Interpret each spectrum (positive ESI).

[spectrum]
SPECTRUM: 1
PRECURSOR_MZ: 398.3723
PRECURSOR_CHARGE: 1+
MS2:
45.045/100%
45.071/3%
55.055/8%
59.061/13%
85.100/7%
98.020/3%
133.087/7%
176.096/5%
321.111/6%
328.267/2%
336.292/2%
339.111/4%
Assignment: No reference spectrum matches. Tentative formulas, best first: C23H48N3O2+ (score 0.44, explains 63%). By mass alone: 85.100 C6H13+, 59.061 C2H7N2+, 55.055 C4H7+.

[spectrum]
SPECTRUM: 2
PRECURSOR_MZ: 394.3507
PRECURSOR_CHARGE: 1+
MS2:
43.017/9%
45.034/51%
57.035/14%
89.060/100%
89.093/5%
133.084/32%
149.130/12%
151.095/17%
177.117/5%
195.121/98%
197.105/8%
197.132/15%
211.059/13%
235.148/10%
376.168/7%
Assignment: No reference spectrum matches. Formula: undetermined. By mass alone: 89.060 C4H9O2+, 57.035 C3H5O+, 45.034 C2H5O+, 43.017 C2H3O+.

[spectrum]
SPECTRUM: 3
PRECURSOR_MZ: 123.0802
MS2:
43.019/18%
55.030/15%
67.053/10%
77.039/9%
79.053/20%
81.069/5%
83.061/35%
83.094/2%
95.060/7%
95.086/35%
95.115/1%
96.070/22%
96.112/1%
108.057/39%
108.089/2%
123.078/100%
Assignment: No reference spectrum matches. Formula: undetermined. Precursor loses HCN to 96.070, CO to 95.086, C2H6O to 77.039. By mass alone: 95.086 C7H11+, 83.061 C4H7N2+, 55.030 C2H3N2+, 43.019 C2H3O+.

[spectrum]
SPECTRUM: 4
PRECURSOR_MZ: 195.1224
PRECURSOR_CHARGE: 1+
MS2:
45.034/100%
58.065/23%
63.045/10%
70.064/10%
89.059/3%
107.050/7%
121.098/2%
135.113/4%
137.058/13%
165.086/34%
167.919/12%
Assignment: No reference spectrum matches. Formula: undetermined. By mass alone: 70.064 C4H8N+, 63.045 C2H7O2+, 58.065 C3H8N+, 45.034 C2H5O+.

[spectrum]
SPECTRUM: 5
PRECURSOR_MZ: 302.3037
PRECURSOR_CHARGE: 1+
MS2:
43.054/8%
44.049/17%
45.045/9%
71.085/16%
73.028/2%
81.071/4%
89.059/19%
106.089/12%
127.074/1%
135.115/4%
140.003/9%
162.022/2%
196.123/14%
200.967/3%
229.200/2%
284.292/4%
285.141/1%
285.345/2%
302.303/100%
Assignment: Likely formula C18H39NO2 ([M+H]+, ion C18H40NO2+).
Fragment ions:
  302.303 precursor
  284.292 C18H38NO+ (H2O lost)
  135.115 C10H15+
  81.071 C6H9+
  73.028 C3H5O2+
  71.085 C5H11+
  44.049 C2H6N+
  43.054 C3H7+
Chance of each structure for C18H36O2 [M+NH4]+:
  stearic acid, CCCCCCCCCCCCCCCCCC(=O)O (9%)
  not listed (91%)

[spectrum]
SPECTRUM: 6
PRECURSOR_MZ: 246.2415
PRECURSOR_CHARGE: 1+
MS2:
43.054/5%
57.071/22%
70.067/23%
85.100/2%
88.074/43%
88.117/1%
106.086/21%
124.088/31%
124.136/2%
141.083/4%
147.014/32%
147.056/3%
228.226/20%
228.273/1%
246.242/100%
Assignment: Composition C14H32NO2+; not identified further.

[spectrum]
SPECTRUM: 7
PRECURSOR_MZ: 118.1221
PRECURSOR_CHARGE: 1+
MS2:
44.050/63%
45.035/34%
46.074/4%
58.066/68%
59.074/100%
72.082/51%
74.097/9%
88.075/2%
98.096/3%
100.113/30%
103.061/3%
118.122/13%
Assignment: [M+H]+ of C6H15NO, probably N,N-Diethylethanolamine, CCN(CC)CCO.
Fragment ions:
  118.122 precursor
  100.113 C6H14N+ (H2O lost)
  74.097 C4H12N+ (C2H4O lost)
  72.082 C4H10N+ (C2H6O lost)
  58.066 C3H8N+ (C3H8O lost)
  45.035 C2H5O+ (C4H11N lost)
  44.050 C2H6N+ (C4H10O lost)
Chance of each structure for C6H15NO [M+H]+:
  N,N-Diethylethanolamine, CCN(CC)CCO (80%)
  not listed (20%)

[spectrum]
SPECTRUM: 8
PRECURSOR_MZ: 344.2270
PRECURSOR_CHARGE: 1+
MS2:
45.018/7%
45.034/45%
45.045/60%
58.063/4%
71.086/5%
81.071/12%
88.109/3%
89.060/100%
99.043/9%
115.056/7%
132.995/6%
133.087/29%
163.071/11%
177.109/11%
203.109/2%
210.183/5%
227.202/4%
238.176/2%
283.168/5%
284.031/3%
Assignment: [M+NH4]+ of C14H30O8, probably heptaethylene glycol, OCCOCCOCCOCCOCCOCCOCCO. Likely class: Organooxygen compounds. This scan alone may not settle the call.
Fragment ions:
  133.087 C6H13O3+ (*CCOCCOCCO)
  99.043 C5H7O2+
  89.060 C4H9O2+ (*CCOCCO)
  81.071 C6H9+
  71.086 C5H11+
  45.034 C2H5O+
Chance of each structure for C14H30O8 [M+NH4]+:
  heptaethylene glycol, OCCOCCOCCOCCOCCOCCOCCO (84%)
  not listed (16%)

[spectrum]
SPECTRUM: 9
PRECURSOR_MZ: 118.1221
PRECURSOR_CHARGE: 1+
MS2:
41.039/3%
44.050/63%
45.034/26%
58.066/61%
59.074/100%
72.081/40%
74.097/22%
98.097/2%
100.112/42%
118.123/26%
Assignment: [M+H]+ of C6H15NO, probably N,N-Diethylethanolamine, CCN(CC)CCO. Likely class: Organonitrogen compounds.
Fragment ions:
  118.123 precursor
  100.112 C6H14N+ (H2O lost)
  74.097 C4H12N+ (C2H4O lost)
  72.081 C4H10N+ (C2H6O lost)
  58.066 C3H8N+ (C3H8O lost)
  45.034 C2H5O+ (C4H11N lost)
  44.050 C2H6N+ (C4H10O lost)
Chance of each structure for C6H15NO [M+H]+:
  N,N-Diethylethanolamine, CCN(CC)CCO (80%)
  not listed (20%)

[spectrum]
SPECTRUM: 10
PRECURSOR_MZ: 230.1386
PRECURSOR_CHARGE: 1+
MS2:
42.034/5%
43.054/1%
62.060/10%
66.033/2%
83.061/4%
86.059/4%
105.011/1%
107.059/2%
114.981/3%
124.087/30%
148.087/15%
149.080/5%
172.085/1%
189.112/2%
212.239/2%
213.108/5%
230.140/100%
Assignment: Tentative composition C12H16N5+.
Fragment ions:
  230.140 precursor
  189.112 C10H13N4+ (C2H3N lost)
  149.080 C7H9N4+ (C5H7N lost)
  148.087 C8H10N3+ (C4H6N2 lost)
  124.087 C6H10N3+
  107.059 C6H7N2+
  83.061 C4H7N2+
  66.033 C4H4N+
  43.054 C3H7+
  42.034 C2H4N+

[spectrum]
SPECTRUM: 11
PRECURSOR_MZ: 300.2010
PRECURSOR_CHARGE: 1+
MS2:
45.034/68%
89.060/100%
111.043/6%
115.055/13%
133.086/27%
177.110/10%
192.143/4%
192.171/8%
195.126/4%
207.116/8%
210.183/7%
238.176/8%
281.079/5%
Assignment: [M+NH4]+ of C12H26O7, probably Hexaethylene glycol, OCCOCCOCCOCCOCCOCCO.
Fragment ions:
  133.086 C6H13O3+ (*CCOCCOCCO)
  115.055 C9H7+
  111.043 C6H7O2+
  89.060 C4H9O2+ (*CCOCCO)
  45.034 C2H5O+
Chance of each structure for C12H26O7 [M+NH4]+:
  Hexaethylene glycol, OCCOCCOCCOCCOCCOCCO (89%)
  not listed (11%)

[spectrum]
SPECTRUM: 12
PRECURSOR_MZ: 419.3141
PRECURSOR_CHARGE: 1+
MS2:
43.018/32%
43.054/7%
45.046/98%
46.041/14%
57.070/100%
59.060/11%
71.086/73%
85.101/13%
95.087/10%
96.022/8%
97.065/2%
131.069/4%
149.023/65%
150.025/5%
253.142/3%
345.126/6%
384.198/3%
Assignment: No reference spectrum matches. Formula: undetermined. By mass alone: 85.101 C6H13+, 71.086 C5H11+, 59.060 C2H7N2+, 57.070 C4H9+, 43.054 C3H7+, 43.018 C2H3O+.

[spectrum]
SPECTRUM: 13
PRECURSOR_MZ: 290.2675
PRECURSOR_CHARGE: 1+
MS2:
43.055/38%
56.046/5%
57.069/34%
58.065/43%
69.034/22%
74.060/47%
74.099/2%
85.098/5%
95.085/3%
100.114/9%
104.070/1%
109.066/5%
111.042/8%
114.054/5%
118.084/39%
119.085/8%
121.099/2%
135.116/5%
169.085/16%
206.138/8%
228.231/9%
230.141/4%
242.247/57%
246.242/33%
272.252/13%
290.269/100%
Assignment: Likely formula C16H35NO3 ([M+H]+, ion C16H36NO3+).
Fragment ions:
  290.269 precursor
  246.242 C14H32NO2+ (C2H4O lost)
  242.247 C15H32NO+ (CH4O2 lost)
  228.231 C14H30NO+ (C2H6O2 lost)
  135.116 C10H15+
  118.084 C5H12NO2+
  109.066 C7H9O+
  95.085 C7H11+
  74.060 C3H8NO+
  69.034 C4H5O+
  58.065 C3H8N+
  57.069 C4H9+
  43.055 C3H7+

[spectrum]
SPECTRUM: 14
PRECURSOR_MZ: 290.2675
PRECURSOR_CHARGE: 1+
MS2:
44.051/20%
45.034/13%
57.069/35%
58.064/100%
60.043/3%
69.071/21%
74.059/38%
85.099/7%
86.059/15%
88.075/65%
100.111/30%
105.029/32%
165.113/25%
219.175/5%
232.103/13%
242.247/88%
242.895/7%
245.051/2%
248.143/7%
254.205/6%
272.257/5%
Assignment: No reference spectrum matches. Tentative formulas, best first: C16H36NO3+ (score 0.85, explains 71%). Assuming C16H36NO3+: peaks explained: 272.257 C16H34NO2+, 242.247 C15H32NO+, 100.111 C6H14N+, 88.075 C4H10NO+, 86.059 C4H8NO+, 74.059 C3H8NO+, 69.071 C5H9+, 58.064 C3H8N+, 57.069 C4H9+, 45.034 C2H5O+, 44.051 C2H6N+.

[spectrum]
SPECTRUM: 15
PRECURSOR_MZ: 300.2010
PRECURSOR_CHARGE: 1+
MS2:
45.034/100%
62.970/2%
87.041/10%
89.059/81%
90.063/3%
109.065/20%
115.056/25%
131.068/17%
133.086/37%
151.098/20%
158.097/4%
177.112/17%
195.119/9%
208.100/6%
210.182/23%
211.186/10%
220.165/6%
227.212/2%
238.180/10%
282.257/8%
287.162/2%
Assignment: [M+NH4]+ of C12H26O7, probably Hexaethylene glycol, OCCOCCOCCOCCOCCOCCO.
Fragment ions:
  133.086 C6H13O3+ (*CCOCCOCCO)
  109.065 C7H9O+
  89.059 C4H9O2+ (*CCOCCO)
  45.034 C2H5O+
Chance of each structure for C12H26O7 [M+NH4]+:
  Hexaethylene glycol, OCCOCCOCCOCCOCCOCCO (85%)
  not listed (15%)

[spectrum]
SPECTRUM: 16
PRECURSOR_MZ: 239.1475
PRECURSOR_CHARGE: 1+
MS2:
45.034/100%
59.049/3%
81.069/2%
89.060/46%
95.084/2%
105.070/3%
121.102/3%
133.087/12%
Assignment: [M+H]+ of C10H22O6; best candidate, uncertain: pentaethylene glycol, OCCOCCOCCOCCOCCO. Likely class: Organooxygen compounds.
Fragment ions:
  133.087 C6H13O3+
  89.060 C4H9O2+
  45.034 C2H5O+
Chance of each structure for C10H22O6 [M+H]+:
  pentaethylene glycol, OCCOCCOCCOCCOCCO (66%)
  not listed (34%)

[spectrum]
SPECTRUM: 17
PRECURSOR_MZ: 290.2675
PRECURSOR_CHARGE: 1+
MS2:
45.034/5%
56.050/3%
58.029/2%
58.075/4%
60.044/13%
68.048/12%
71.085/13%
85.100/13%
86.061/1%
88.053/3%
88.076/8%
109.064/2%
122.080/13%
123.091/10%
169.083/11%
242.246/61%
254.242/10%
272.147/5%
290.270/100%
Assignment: Tentative composition C16H36NO3+.
Fragment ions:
  290.270 precursor
  242.246 C15H32NO+ (CH4O2 lost)
  122.080 C4H12NO3+
  88.076 C4H10NO+
  85.100 C6H13+
  71.085 C5H11+
  68.048 C4H6N+
  60.044 C2H6NO+
  56.050 C3H6N+
  45.034 C2H5O+
Chance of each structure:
  hydroxyhexadecanoate, CCCCCCCCCCCCCCC(O)C(=O)O as [M+NH4]+ (13%)
  3-(dodecylamino)butane-1,2,4-triol, CCCCCCCCCCCCNC(CO)C(O)CO as [M+H]+ (4%)
  not listed (83%)

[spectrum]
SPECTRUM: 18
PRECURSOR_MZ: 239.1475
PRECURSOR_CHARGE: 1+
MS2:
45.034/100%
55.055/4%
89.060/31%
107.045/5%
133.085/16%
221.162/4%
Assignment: [M+H]+ of C10H22O6; best candidate, uncertain: pentaethylene glycol, OCCOCCOCCOCCOCCO.
Fragment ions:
  133.085 C6H13O3+
  89.060 C4H9O2+
  45.034 C2H5O+
Chance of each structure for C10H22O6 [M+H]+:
  pentaethylene glycol, OCCOCCOCCOCCOCCO (66%)
  not listed (34%)

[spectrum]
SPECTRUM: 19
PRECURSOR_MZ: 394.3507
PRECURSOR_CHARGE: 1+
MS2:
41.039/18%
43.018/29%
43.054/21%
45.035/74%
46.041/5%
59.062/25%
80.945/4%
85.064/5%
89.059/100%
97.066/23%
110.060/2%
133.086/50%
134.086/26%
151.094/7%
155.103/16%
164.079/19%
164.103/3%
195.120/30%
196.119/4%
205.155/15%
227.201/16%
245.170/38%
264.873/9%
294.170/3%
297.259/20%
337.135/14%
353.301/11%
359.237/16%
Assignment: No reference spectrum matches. Formula: undetermined. By mass alone: 89.059 C4H9O2+, 59.062 C2H7N2+, 45.035 C2H5O+, 43.054 C3H7+, 43.018 C2H3O+, 41.039 C3H5+.

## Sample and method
Sample origin: Homo sapiens
Mass spectrometer: 6545 Q-TOF LC/MS
Title: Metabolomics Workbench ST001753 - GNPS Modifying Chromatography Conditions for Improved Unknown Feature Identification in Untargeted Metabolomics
Keywords: GNPS
MassIVE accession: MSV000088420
